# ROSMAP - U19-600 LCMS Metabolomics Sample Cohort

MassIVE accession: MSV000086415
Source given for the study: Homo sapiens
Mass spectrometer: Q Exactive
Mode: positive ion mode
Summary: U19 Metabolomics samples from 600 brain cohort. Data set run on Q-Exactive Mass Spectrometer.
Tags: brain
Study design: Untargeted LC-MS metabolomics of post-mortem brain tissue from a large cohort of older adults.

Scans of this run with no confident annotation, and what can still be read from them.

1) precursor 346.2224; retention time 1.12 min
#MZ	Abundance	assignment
68.8840	3
69.9092	3
81.0704	4	C6H9+
102.0918	100	C5H12NO+
103.0953	6
114.8781	3
123.1171	16	C9H15+
139.1652	4
140.8696	3
159.9053	3
188.1370	3
272.1577	3
288.7713	4
296.8719	4
318.7689	4
346.2222	28	precursor
Identity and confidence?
Ion formula probably C17H32NO6+. This scan alone may not settle the call. (p = 0.72)

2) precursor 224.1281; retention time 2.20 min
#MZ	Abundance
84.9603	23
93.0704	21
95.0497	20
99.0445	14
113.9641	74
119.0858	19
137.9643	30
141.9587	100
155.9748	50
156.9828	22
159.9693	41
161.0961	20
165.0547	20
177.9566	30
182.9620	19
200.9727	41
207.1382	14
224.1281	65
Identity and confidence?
Ion formula C12H18NO3+; adduct and structure open. Another ion of the same compound would help confirm this. Some main peaks are unassigned, so the spectrum may be mixed.

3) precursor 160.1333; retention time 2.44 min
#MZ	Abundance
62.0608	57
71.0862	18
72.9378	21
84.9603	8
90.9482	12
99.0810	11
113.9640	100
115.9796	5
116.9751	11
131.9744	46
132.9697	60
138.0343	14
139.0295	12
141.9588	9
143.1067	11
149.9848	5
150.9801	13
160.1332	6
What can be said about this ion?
Ion formula C8H18NO2+; adduct and structure open. Some main peaks are unassigned, so the spectrum may be mixed.

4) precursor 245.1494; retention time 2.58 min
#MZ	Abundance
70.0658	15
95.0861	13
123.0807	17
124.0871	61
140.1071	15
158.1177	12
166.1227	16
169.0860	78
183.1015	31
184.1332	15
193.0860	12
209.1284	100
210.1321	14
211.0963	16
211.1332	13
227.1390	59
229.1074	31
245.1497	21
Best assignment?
Mass differences fit H2O to 227.1390, 2 H2O to 209.1284. By mass alone: 166.1227 C10H16NO+, 158.1177 C8H16NO2+, 140.1071 C8H14NO+, 124.0871 C6H10N3+, 123.0807 C8H11O+, 95.0861 C7H11+.

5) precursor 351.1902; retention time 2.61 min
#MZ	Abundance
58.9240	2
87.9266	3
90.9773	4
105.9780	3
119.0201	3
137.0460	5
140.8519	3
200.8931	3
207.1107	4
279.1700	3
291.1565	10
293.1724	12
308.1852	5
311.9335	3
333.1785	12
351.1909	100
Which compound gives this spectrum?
Mass differences fit HNCO to 308.1852. By mass alone: 137.0460 C5H5N4O+.

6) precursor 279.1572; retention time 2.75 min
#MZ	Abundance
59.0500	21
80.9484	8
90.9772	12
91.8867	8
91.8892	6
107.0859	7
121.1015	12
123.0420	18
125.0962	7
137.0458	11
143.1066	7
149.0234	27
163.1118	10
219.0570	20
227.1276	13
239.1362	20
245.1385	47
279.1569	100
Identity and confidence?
By mass alone: 163.1118 C11H15O+, 149.0234 C8H5O3+, 137.0458 C5H5N4O+, 125.0962 C8H13O+, 121.1015 C9H13+, 107.0859 C8H11+. Commonly read as 149.0234 (phthalate), though other structures fit.

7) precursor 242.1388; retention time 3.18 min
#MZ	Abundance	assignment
60.0816	9	C3H10N+
72.0815	45	C4H10N+
81.0705	11	C6H9+
95.0861	12	C7H11+
99.0446	9	C5H7O2+
105.0340	8	C7H5O+
119.0858	7	C9H11+
121.1016	7	C9H13+
123.0807	6	C8H11O+
135.1171	6	C10H15+
137.0963	6	C9H13O+
149.0597	38	C9H9O2+
156.1384	16	C9H18NO+
179.1068	6	C11H15O2+
182.1540	100
183.1495	15
200.1645	56
225.1599	10
Which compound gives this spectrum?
Ion formula probably C12H20NO4+. (p = 0.85)

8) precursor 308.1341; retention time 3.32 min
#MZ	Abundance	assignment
81.0705	10	C6H9+
93.0703	4
95.0495	4	C6H7O+
99.0446	24	C5H7O2+
107.0859	6	C8H11+
109.0652	11	C7H9O+
109.1014	5	C8H13+
115.0392	5	C5H7O3+
121.1015	5	C9H13+
125.0966	4	C8H13O+
127.1117	5	C8H15O+
131.0858	4	C10H11+
149.0963	5	C10H13O+
159.0652	100	C7H11O4+
160.0688	6
189.0277	3
273.1856	4
291.1950	7
Annotation?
Ion formula probably C12H22NO8+. (p = 0.79)

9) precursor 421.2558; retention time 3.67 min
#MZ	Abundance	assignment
80.9485	21
90.9772	23
97.1016	20	C7H13+
113.0601	12	C6H9O2+
123.0805	16	C8H11O+
125.0600	14	C7H9O2+
125.0964	49	C8H13O+
143.0701	39	C7H11O3+
153.0911	12	C9H13O2+
171.1017	13	C9H15O3+
189.1121	21	C9H17O4+
199.0964	28	C10H15O4+
217.1071	26
219.0605	13
227.1279	100	C12H19O4+
245.1383	30
387.2018	67
421.2558	98	precursor
What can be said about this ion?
Ion formula probably C20H33N6O4+. This spectrum alone may not be enough to confirm it. (p = 0.69).
Candidates for C20H32N6O4 [M+H]+, with the chance of each: Val-Phe-Arg, CC(C)C(N)C(=O)NC(Cc1ccccc1)C(=O)NC(CCCN=C(N)N)C(=O)O: 43% | something else: 57%

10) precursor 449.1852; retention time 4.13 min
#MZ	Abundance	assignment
71.0862	9	C5H11+
91.8889	8
99.0811	18	C6H11O+
104.0499	17	C7H6N+
120.0809	15	C8H10N+
124.0871	60	C6H10N3+
134.0602	26	C8H8NO+
150.0551	67	C8H8NO2+
204.0439	100	C6H10N3O3S+
216.1382	23	C14H18NO+
218.1537	35	C14H20NO+
225.1137	18
241.1450	10
242.1530	8
278.1391	24	C15H20NO4+
282.8271	8
326.1056	12	C13H18N4O4S+•
449.1851	69	precursor
Best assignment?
C21H29N4O5S+; most likely C21H28N4O5S as [M+H]+. No structure assigned. (p = 0.78).
Candidates for C21H28N4O5S [M+H]+, with the chance of each: CCCCCC(=O)CC(Nc1ccc(S(=O)(=O)Nc2nc(C)cc(C)n2)cc1)C(=O)O (in silico): 11% | something else: 89%

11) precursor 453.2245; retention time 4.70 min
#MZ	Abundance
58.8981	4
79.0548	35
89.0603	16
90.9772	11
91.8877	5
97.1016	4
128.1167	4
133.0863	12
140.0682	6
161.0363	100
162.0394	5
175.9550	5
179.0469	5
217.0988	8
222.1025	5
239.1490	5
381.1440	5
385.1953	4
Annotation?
By mass alone: 133.0863 C6H13O3+, 89.0603 C4H9O2+, 79.0548 C6H7+. Commonly read as 89.0603 (polyethylene glycol unit), though other structures fit.

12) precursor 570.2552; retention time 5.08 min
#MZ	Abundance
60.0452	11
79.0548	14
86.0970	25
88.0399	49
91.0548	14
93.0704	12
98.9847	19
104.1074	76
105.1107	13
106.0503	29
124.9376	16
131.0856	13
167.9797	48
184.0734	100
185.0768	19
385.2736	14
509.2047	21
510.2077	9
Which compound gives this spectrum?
By mass alone: 131.0856 C10H11+, 106.0503 C3H8NO3+, 104.1074 C5H14NO+, 93.0704 C7H9+, 91.0548 C7H7+, 88.0399 C3H6NO2+, 86.0970 C5H12N+, 79.0548 C6H7+. Commonly read as 104.1074 (choline), though other structures fit.

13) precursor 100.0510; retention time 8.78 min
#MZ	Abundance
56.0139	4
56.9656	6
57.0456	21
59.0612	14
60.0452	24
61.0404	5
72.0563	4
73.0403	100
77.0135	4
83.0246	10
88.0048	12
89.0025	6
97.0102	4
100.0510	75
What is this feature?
Mass differences fit HCN to 73.0403, HNCO to 57.0456. By mass alone: 83.0246 C3H3N2O+, 73.0403 C2H5N2O+.
